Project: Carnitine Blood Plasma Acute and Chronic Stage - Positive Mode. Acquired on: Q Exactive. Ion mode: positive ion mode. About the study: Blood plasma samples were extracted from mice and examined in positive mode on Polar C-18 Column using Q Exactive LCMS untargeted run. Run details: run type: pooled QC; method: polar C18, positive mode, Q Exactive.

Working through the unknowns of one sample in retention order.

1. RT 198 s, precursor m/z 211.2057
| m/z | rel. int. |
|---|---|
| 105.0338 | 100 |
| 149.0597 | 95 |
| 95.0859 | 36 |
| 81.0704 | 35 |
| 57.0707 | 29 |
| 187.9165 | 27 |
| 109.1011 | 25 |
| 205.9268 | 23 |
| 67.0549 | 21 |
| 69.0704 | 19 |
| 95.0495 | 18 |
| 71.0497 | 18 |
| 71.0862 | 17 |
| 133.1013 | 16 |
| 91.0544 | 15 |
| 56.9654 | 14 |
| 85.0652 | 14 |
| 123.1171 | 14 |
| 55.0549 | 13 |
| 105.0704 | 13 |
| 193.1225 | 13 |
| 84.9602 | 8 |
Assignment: Ion C14H27O+, likely [M+H]+ of C14H26O; structure open.

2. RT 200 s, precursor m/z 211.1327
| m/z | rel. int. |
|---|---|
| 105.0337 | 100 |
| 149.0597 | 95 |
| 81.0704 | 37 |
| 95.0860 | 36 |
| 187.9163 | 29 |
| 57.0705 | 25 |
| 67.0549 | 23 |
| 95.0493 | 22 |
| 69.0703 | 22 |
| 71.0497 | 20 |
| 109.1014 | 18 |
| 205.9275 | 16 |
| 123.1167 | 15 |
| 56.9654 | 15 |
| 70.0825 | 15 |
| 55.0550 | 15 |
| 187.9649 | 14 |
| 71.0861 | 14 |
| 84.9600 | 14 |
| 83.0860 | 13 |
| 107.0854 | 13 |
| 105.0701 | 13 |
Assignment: Ion C12H19O3+, likely [M+H]+ of C12H18O3; structure open.
Fragment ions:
55.0550: C4H7+
57.0705: C4H9+
67.0549: C5H7+
69.0703: C5H9+
71.0497: C4H7O+
71.0861: C5H11+
81.0704: C6H9+
83.0860: C6H11+
95.0493: C6H7O+
95.0860: C7H11+
105.0337: C7H5O+
105.0701: C8H9+
107.0854: C8H11+
109.1014: C8H13+
123.1167: C9H15+ (loss of C3H4O3)
149.0597: C9H9O2+ (loss of C3H10O)

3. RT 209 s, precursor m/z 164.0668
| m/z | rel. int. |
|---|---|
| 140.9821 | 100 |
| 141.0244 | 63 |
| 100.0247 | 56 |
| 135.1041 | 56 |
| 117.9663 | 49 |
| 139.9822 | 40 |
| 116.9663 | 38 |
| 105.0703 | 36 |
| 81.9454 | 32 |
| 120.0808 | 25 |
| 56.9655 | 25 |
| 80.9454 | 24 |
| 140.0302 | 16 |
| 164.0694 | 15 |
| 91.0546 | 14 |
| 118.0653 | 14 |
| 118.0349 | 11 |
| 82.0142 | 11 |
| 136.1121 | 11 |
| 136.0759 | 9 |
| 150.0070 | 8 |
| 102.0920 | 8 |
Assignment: By mass alone: 105.0703 C8H9+, 91.0546 C7H7+.

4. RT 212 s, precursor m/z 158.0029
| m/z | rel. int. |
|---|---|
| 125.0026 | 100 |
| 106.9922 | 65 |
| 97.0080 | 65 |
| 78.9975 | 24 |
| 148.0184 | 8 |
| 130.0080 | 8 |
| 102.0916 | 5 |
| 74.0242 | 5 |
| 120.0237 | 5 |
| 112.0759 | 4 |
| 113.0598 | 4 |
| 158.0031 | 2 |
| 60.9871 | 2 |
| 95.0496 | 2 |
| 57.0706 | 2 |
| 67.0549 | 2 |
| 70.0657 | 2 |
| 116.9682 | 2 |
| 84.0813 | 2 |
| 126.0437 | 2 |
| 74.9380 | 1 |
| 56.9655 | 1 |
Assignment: No annotation.

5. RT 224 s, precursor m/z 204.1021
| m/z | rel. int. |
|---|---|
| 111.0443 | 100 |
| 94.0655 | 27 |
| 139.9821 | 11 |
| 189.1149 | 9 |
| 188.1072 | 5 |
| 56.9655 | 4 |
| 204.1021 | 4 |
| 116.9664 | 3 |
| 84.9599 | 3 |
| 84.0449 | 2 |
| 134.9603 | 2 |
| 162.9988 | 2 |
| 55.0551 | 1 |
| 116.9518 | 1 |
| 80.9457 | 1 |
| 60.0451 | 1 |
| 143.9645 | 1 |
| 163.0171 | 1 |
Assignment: Tentatively [5-(anilinomethyl)furan-2-yl]methanol, OCc1ccc(CNc2ccccc2)o1 (C12H13NO2, [M+H]+).
Possible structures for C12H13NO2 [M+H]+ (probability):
0.52 [5-(anilinomethyl)furan-2-yl]methanol, OCc1ccc(CNc2ccccc2)o1
0.04 3-[(phenylamino)methylidene]pentane-2,4-dione, CC(=O)C(=CNc1ccccc1)C(C)=O
0.44 something else
Fragment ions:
94.0655: C6H8N+
111.0443: C6H7O2+ (loss of C6H7N)
204.1021: C12H14NO2+ (precursor)

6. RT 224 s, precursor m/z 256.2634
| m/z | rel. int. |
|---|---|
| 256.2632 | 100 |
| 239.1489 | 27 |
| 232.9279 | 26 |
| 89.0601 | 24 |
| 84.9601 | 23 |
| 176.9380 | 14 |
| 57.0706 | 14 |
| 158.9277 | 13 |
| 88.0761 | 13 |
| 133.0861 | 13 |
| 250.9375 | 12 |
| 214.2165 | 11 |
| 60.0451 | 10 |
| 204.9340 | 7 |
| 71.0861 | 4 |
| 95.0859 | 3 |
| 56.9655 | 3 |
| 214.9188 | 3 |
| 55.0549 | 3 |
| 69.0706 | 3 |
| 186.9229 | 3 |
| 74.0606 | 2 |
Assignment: Tentative composition C16H34NO+. This spectrum alone may not be enough to confirm it.

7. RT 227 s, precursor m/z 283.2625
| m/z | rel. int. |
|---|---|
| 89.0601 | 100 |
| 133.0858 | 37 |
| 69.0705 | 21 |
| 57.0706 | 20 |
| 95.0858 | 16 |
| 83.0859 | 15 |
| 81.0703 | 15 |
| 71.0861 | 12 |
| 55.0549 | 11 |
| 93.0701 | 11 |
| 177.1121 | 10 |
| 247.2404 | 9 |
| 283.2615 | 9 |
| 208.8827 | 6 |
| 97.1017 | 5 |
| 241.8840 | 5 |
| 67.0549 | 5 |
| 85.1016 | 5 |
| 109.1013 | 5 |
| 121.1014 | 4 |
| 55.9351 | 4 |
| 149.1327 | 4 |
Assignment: A weak lead: FA 18:1, C18H34O2, [M+H]+.
Fragment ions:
55.0549: C4H7+
57.0706: C4H9+
67.0549: C5H7+
69.0705: C5H9+
71.0861: C5H11+
81.0703: C6H9+
83.0859: C6H11+
85.1016: C6H13+
93.0701: C7H9+
95.0858: C7H11+
97.1017: C7H13+
109.1013: C8H13+
121.1014: C9H13+
283.2615: C18H35O2+ (precursor)

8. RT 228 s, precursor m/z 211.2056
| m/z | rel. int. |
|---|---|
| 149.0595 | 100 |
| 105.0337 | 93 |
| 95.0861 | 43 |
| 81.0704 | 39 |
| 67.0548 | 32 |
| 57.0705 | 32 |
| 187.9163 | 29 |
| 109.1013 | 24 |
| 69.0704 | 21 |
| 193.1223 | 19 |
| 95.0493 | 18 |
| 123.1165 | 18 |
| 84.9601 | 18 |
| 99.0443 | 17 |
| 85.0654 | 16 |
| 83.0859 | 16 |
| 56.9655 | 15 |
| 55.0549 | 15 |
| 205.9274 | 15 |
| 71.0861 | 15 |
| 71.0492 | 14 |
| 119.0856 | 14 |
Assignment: Ion C14H27O+, likely [M+H]+ of C14H26O; structure open.

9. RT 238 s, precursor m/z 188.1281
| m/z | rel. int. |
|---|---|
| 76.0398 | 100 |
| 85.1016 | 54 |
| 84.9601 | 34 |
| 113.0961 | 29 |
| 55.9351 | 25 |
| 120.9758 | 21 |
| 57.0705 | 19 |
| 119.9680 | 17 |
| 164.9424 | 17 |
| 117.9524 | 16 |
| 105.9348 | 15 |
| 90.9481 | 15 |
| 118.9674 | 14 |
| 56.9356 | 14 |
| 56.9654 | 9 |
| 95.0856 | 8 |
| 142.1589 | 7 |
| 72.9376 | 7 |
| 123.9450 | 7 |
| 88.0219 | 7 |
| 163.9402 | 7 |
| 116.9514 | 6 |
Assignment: Tentatively N-Heptanoylglycine, CCCCCCC(=O)NCC(=O)O or a related isomer (C9H17NO3, [M+H]+).
Possible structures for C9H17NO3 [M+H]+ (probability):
0.39 N-Heptanoylglycine, CCCCCCC(=O)NCC(=O)O
0.04 4-methylhexanoylglycine, CCC(C)CCC(=O)NCC(=O)O
0.57 something else
Fragment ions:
57.0705: C4H9+
76.0398: C2H6NO2+
85.1016: C6H13+
95.0856: C7H11+ (loss of C2H7NO3)
113.0961: C7H13O+ (loss of C2H5NO2)

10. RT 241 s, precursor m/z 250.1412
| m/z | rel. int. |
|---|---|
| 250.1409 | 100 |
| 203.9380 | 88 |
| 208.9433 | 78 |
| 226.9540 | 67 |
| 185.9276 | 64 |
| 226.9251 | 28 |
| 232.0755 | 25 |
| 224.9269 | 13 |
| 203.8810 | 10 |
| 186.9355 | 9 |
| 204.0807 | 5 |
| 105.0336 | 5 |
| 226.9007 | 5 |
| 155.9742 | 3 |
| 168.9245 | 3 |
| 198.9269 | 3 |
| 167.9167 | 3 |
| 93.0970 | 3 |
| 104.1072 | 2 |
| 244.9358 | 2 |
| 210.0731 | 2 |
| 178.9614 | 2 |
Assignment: Reads as inorganic or metal-containing ion.

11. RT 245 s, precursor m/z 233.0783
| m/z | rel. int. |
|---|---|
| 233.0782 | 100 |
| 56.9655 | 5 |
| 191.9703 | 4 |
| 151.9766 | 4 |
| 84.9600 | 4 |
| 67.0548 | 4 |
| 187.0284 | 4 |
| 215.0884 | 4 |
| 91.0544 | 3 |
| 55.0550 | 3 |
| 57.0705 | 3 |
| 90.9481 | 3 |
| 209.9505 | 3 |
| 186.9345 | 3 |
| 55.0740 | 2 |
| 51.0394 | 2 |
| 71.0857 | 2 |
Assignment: The ion is C11H14NaO4+. A better scan would help confirm this.

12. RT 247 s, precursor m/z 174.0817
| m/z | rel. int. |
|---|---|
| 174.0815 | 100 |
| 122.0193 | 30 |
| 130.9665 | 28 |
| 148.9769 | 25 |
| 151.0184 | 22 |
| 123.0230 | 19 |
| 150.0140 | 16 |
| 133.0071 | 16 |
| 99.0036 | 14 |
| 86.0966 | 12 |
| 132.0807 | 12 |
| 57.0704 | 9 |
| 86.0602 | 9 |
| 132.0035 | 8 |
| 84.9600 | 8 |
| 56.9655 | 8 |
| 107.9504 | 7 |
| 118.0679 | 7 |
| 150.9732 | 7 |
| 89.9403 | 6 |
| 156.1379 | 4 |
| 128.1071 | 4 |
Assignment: By mass alone: 128.1071 C7H14NO+, 57.0704 C4H9+.

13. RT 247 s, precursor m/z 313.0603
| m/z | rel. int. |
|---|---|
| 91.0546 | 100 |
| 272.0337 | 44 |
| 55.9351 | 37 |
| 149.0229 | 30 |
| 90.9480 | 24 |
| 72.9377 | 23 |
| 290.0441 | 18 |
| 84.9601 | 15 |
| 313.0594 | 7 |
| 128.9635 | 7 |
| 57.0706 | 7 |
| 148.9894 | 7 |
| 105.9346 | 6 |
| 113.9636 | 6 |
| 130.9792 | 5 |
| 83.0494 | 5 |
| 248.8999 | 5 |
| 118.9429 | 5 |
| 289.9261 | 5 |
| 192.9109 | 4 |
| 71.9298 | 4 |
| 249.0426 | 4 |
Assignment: Reads as inorganic or metal-containing ion.

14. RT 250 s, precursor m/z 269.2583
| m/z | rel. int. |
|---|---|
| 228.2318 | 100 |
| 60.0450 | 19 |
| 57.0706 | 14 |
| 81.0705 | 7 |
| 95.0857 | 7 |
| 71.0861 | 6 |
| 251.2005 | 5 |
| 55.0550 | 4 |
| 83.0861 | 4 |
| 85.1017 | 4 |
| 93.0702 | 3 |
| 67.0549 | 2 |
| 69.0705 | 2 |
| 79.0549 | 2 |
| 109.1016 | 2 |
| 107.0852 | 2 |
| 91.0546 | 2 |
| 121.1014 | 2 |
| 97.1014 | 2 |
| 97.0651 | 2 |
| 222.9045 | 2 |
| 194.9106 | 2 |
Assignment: Tentative composition C16H33N2O+. Another ion of the same compound would help confirm this.
Fragment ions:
57.0706: C4H9+
60.0450: C2H6NO+
71.0861: C5H11+
81.0705: C6H9+
95.0857: C7H11+
228.2318: C14H30NO+ (loss of C2H3N)

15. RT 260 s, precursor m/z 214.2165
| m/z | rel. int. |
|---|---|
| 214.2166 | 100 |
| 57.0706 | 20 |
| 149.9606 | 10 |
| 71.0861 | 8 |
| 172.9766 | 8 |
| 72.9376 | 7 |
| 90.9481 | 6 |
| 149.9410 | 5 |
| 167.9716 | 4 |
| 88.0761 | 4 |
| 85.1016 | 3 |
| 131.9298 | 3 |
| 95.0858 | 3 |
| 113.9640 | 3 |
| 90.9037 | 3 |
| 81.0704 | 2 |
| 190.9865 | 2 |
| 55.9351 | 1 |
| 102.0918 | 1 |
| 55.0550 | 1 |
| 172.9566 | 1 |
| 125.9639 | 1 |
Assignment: Ion C13H28NO+, likely [M+H]+ of C13H27NO; structure open.

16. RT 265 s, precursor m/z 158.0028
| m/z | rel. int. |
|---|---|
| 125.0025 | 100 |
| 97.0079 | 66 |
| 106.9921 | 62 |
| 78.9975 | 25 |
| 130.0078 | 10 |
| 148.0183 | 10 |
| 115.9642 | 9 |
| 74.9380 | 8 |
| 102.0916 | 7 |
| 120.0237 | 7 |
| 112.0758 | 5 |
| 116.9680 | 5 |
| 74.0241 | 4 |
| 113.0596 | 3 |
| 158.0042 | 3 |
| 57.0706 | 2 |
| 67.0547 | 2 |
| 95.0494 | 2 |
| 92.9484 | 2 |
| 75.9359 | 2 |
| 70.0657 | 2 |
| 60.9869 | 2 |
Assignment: Losses from the precursor: CO to 130.0078.

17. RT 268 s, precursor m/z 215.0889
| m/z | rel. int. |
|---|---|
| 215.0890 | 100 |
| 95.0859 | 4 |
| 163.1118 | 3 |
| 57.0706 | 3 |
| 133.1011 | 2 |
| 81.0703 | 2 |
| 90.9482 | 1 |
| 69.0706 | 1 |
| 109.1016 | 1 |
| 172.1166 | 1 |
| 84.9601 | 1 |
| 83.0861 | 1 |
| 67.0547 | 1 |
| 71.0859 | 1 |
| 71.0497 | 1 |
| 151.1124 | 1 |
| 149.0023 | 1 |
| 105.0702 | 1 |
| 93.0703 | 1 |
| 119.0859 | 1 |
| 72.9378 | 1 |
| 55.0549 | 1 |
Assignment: Tentative composition C8H16NaO5+. This spectrum alone may not be enough to confirm it.
Fragment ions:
55.0549: C4H7+
57.0706: C4H9+
67.0547: C5H7+
69.0706: C5H9+
71.0497: C4H7O+
71.0859: C5H11+
81.0703: C6H9+
83.0861: C6H11+
93.0703: C7H9+
95.0859: C7H11+
105.0702: C8H9+
215.0890: C8H16NaO5+ (precursor)

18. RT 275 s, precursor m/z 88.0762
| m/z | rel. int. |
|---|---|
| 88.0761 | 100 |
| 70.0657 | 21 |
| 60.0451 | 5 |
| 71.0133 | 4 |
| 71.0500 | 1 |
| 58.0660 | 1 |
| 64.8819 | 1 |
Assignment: Ion C4H10NO+, likely [M+H]+ of C4H9NO; structure open.
Possible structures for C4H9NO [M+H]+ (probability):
0.43 N-ethylacetamide, CCNC(C)=O
0.06 3-methylazetidin-2-ol, CC1CNC1O
0.06 1-methylazetidin-2-ol, CN1CCC1O
0.04 2-methylazetidin-2-ol, CC1(O)CCN1
0.41 something else
Fragment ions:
60.0451: C2H6NO+ (loss of C2H4)
70.0657: C4H8N+ (loss of H2O)
88.0761: C4H10NO+ (precursor)

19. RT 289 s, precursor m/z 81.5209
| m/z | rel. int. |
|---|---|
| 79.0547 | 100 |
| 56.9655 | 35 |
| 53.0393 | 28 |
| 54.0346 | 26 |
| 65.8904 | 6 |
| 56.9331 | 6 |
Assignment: No annotation.

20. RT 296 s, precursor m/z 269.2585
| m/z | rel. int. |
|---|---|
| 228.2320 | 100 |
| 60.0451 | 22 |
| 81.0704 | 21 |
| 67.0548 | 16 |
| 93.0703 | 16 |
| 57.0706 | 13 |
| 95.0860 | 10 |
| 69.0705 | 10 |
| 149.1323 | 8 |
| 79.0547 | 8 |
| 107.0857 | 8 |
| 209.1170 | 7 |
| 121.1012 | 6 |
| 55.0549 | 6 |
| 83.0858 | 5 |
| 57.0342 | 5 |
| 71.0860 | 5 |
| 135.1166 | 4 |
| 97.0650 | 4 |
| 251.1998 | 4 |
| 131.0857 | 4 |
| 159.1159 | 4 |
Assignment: Tentative composition C16H33N2O+. Another ion of the same compound would help confirm this.
Fragment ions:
55.0549: C4H7+
57.0342: C3H5O+
57.0706: C4H9+
60.0451: C2H6NO+
67.0548: C5H7+
69.0705: C5H9+
71.0860: C5H11+
79.0547: C6H7+
81.0704: C6H9+
83.0858: C6H11+
93.0703: C7H9+
95.0860: C7H11+
97.0650: C6H9O+
107.0857: C8H11+
121.1012: C9H13+
135.1166: C10H15+
228.2320: C14H30NO+ (loss of C2H3N)

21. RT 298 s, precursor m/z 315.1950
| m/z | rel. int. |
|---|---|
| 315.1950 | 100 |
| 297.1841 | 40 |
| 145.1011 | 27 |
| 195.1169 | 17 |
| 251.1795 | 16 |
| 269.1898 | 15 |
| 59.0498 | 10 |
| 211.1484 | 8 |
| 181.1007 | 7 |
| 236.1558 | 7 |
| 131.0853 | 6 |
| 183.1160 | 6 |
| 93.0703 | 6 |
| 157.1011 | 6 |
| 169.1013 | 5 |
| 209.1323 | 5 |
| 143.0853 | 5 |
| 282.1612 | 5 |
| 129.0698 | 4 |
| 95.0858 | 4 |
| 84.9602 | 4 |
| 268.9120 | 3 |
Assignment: The ion is C20H27O3+. Class: Prenol lipids.
Possible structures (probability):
0.27 CC(C)(O)c1ccc2c(c1)C(O)CC1C(C)(C(=O)O)CCCC21C as [M+H-H2O]+
0.04 15-Hydroxy-6-en-dehydroabietic acid, CC(C)(O)c1ccc2c(c1)C=CC1C(C)(C(=O)O)CCCC21C as [M+H]+
0.03 CC(C)(O)c1ccc2c(c1)CCC1C(C)(C(=O)O)CCC(O)C21C as [M+H-H2O]+
0.66 something else
Fragment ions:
59.0498: C3H7O+
93.0703: C7H9+
95.0858: C7H11+
129.0698: C10H9+
131.0853: C10H11+
143.0853: C11H11+
145.1011: C11H13+
157.1011: C12H13+
169.1013: C13H13+
181.1007: C14H13+
195.1169: C15H15+
209.1323: C16H17+
211.1484: C16H19+
236.1558: C18H20+•
251.1795: C19H23+ (loss of CH2O2 + H2O)
269.1898: C19H25O+ (loss of CH2O2)
282.1612: C19H22O2+•
315.1950: C20H27O3+ (precursor)

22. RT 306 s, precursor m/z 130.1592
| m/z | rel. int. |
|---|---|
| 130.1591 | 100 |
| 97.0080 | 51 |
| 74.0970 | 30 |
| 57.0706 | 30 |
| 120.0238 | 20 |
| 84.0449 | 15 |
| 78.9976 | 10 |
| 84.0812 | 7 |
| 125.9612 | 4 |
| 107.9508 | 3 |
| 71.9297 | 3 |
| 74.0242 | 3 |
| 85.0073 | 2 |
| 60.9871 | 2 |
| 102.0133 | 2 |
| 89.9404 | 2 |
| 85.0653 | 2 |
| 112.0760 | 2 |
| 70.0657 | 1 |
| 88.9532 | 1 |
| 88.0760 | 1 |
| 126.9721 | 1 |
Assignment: Tentative composition C8H20N+.
